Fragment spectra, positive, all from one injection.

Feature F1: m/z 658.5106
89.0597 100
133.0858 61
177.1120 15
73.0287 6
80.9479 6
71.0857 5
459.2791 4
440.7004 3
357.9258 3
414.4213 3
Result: Ion C33H72NO11+, likely [M+NH4]+ of C33H68O11; structure open. Confidence 0.77. It comes off at 5.1 min.
Candidates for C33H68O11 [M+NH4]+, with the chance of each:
C13-Alcohol-10-ethoxylate, CCCCCCCCCCCCCOCCOCCOCCOCCOCCOCCOCCOCCOCCOCCO (23%)
CCCCCCCCCCCC(C)OCCOCCOCCOCCOCCOCCOCCOCCOCCOCCO (20%)
CC(C)CCCCCCCCCCOCCOCCOCCOCCOCCOCCOCCOCCOCCOCCO (5%)
not listed (52%)

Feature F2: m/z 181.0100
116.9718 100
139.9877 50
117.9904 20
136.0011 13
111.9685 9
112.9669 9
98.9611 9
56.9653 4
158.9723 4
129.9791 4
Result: Likely inorganic or metal-containing ion. Confidence 0.80. It comes off at 5.1 min.

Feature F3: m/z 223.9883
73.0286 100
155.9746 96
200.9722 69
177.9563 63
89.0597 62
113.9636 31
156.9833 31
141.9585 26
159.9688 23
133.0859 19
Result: Likely inorganic or metal-containing ion. Confidence 0.80. It comes off at 5.1 min.

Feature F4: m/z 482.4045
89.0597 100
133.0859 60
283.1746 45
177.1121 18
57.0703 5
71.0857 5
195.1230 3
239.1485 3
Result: Ion C25H56NO7+, likely [M+NH4]+ of C25H52O7; structure open. Confidence 0.88. It comes off at 5.1 min.
Candidates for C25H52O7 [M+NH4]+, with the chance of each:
CCCCCCCCCCCCCOCCOCCOCCOCCOCCOCCO (27%)
CCCCCCCCCCCC(C)OCCOCCOCCOCCOCCOCCO (in silico) (8%)
not listed (65%)

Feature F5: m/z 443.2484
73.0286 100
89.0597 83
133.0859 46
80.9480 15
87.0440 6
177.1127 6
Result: Ion C19H39O11+, likely [M+H]+ of C19H38O11; structure open. Confidence 0.76. It comes off at 5.1 min.
Candidates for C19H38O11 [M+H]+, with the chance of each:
O=COCCOCCOCCOCCOCCOCCOCCOCCOCCO (in silico) (17%)
O=C(O)CCOCCOCCOCCOCCOCCOCCOCCOCCO (5%)
not listed (78%)

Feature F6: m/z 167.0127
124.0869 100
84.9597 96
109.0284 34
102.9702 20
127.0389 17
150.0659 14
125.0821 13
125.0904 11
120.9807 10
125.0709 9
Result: Likely inorganic or metal-containing ion. Confidence 0.80. It comes off at 5.1 min.

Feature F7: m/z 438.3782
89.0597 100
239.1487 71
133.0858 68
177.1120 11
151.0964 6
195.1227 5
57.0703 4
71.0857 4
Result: Ion C23H52NO6+, likely [M+NH4]+ of C23H48O6; structure open. Confidence 0.89. It comes off at 5.1 min.
Candidates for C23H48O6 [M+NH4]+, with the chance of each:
2-[2-[2-[2-(2-tridecoxyethoxy)ethoxy]ethoxy]ethoxy]ethanol, CCCCCCCCCCCCCOCCOCCOCCOCCOCCO (20%)
CCCCCCCCCCCC(C)OCCOCCOCCOCCOCCO (in silico) (11%)
not listed (69%)

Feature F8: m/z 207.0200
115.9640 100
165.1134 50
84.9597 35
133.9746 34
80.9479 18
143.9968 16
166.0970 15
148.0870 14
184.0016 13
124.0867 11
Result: No confident formula. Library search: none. It comes off at 5.1 min.

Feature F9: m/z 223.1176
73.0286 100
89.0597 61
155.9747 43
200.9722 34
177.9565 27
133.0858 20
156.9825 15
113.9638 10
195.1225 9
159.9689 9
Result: [M+H]+ of C9H18O6; best candidate, uncertain: 2-[2-[2-(2-hydroxyethoxy)ethoxy]ethoxy]ethyl formate, O=COCCOCCOCCOCCO. Confidence 0.50. It comes off at 5.2 min.
Candidates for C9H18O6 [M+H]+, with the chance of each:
2-[2-[2-(2-hydroxyethoxy)ethoxy]ethoxy]ethyl formate, O=COCCOCCOCCOCCO (50%)
not listed (50%)

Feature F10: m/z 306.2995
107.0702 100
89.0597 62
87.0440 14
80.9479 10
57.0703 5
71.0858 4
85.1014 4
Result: [M+NH4]+ of C17H36O3; a weak lead is 2-(2-tridecoxyethoxy)ethanol, CCCCCCCCCCCCCOCCOCCO or something close to it. Confidence 0.64. It comes off at 5.2 min.
Candidates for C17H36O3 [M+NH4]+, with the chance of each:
2-(2-tridecoxyethoxy)ethanol, CCCCCCCCCCCCCOCCOCCO (64%)
not listed (36%)

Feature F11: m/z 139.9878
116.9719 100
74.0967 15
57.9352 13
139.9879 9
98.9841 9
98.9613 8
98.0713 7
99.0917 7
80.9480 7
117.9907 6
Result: Probably not a sample metabolite as such: nickel adduct ion, NiC4H6N2+. Confidence 0.60. It comes off at 5.2 min.

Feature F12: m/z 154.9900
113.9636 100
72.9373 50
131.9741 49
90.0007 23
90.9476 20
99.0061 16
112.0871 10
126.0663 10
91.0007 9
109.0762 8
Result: Probably not a sample metabolite as such: iron adduct ion, FeC4H7N2O+. Confidence 0.93. It comes off at 5.2 min.

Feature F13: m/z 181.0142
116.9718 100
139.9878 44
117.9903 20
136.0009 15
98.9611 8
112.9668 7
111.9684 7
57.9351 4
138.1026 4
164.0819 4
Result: Likely inorganic or metal-containing ion. Confidence 0.80. It comes off at 5.3 min.

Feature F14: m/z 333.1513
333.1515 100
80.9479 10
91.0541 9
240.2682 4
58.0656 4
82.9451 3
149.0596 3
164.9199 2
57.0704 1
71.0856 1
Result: Ion formula probably C13H26NaO8+. Another ion of the same compound would help confirm this. It comes off at 5.3 min.

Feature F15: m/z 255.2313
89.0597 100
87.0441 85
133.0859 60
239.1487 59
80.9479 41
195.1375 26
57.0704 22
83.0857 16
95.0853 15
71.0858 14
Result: Ion C16H31O2+, likely [M+H]+ of C16H30O2; structure open. Confidence 0.73. It comes off at 5.3 min.

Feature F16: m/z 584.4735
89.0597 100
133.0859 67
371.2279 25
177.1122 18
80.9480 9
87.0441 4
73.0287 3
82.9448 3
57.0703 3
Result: [M+NH4]+ of C30H62O9; a weak lead is CCCCCCCCCCCCCCOCCOCCOCCOCCOCCOCCOCCOCCO or something close to it. Confidence 0.60. It comes off at 5.3 min.
Candidates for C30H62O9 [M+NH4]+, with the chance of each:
CCCCCCCCCCCCCCOCCOCCOCCOCCOCCOCCOCCOCCO (60%)
not listed (40%)

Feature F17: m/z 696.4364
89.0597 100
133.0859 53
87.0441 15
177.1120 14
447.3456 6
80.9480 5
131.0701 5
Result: [M+NH4]+ of C30H62O16, probably HO-PEG15-OH, OCCOCCOCCOCCOCCOCCOCCOCCOCCOCCOCCOCCOCCOCCOCCO. Confidence 0.89. It comes off at 5.4 min.
Candidates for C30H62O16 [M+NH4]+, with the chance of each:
HO-PEG15-OH, OCCOCCOCCOCCOCCOCCOCCOCCOCCOCCOCCOCCOCCOCCOCCO (89%)
not listed (11%)

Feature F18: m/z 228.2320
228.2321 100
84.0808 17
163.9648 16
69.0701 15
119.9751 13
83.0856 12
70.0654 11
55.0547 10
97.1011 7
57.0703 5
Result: Ion C14H30NO+, likely [M+H]+ of C14H29NO; structure open. Confidence 0.89. It comes off at 5.4 min.

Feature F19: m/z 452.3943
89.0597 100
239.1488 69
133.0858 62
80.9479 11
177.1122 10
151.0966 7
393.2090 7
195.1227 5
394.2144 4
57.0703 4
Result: [M+NH4]+ of C24H50O6; probably CCCCCCCCCCCCCCOCCOCCOCCOCCOCCO or a near isomer. Class: Organooxygen compounds. Confidence 0.74. It comes off at 5.4 min.
Candidates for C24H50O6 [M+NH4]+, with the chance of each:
CCCCCCCCCCCCCCOCCOCCOCCOCCOCCO (74%)
not listed (26%)

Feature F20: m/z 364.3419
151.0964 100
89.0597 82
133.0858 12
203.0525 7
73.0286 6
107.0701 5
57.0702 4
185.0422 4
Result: [M+NH4]+ of C20H42O4; a weak lead is 2-[2-(2-tetradecoxyethoxy)ethoxy]ethanol, CCCCCCCCCCCCCCOCCOCCOCCO or something close to it. Confidence 0.59. It comes off at 5.4 min.
Candidates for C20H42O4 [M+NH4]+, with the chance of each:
2-[2-(2-tetradecoxyethoxy)ethoxy]ethanol, CCCCCCCCCCCCCCOCCOCCOCCO (59%)
not listed (41%)

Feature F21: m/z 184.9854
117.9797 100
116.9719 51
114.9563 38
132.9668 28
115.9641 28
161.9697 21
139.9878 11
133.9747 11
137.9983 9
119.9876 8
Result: Likely inorganic or metal-containing ion. Confidence 0.80. It comes off at 5.5 min.

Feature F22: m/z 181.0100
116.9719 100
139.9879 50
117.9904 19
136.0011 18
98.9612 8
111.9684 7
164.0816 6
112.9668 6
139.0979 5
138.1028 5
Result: Likely inorganic or metal-containing ion. Confidence 0.80. It comes off at 5.5 min.

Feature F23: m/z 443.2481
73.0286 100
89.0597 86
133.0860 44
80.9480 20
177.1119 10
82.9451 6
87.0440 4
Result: Ion C19H39O11+, likely [M+H]+ of C19H38O11; structure open. Confidence 0.76. It comes off at 5.5 min.
Candidates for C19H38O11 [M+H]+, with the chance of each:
O=COCCOCCOCCOCCOCCOCCOCCOCCOCCO (in silico) (17%)
O=C(O)CCOCCOCCOCCOCCOCCOCCOCCOCCO (5%)
not listed (78%)

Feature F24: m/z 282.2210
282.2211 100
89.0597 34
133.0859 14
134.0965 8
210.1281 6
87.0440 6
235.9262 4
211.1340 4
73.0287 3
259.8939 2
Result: Ion formula probably C20H28N+. A better scan would help confirm this. It comes off at 5.5 min.

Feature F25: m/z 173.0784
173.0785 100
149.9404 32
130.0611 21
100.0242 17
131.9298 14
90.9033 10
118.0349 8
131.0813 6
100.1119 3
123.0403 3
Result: Ion formula probably C6H14NaO4+. Another ion of the same compound would help confirm this. It comes off at 5.5 min.

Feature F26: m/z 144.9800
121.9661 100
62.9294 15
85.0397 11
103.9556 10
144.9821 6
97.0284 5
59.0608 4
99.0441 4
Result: Likely inorganic or metal-containing ion. A better scan would help confirm this. Confidence 0.78. It comes off at 5.6 min.

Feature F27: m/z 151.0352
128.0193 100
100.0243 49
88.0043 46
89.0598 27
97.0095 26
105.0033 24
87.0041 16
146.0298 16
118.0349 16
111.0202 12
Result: Probably not a sample metabolite as such: magnesium adduct ion, MgC5H7N2O2+. A better scan would help confirm this. Confidence 0.80. It comes off at 5.6 min.

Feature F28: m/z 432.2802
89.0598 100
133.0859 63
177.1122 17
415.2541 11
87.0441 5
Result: Losses from the precursor: NH3 to 415.2541. [M+NH4]+ of C18H38O10, probably Nonaethylene glycol, OCCOCCOCCOCCOCCOCCOCCOCCOCCO. Confidence 0.88. It comes off at 5.6 min.
Candidates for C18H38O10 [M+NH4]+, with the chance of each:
Nonaethylene glycol, OCCOCCOCCOCCOCCOCCOCCOCCOCCO (88%)
not listed (12%)

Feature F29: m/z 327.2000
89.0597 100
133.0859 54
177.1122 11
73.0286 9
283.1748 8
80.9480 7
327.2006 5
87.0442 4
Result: [M+H]+ of C14H30O8, probably heptaethylene glycol, OCCOCCOCCOCCOCCOCCOCCO. Confidence 0.74. It comes off at 5.6 min.
Candidates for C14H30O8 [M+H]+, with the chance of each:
heptaethylene glycol, OCCOCCOCCOCCOCCOCCOCCO (74%)
not listed (26%)

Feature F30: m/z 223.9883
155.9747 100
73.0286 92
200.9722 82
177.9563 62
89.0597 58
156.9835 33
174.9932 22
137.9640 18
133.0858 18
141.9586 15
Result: Likely inorganic or metal-containing ion. Confidence 0.80. It comes off at 5.7 min.

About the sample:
Source given for the study: environmental samples
Instrument: Q Exactive
Preparation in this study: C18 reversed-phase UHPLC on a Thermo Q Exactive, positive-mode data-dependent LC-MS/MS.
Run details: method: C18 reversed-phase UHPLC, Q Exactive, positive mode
Dataset: EMP 500 Metabolomics
Keywords: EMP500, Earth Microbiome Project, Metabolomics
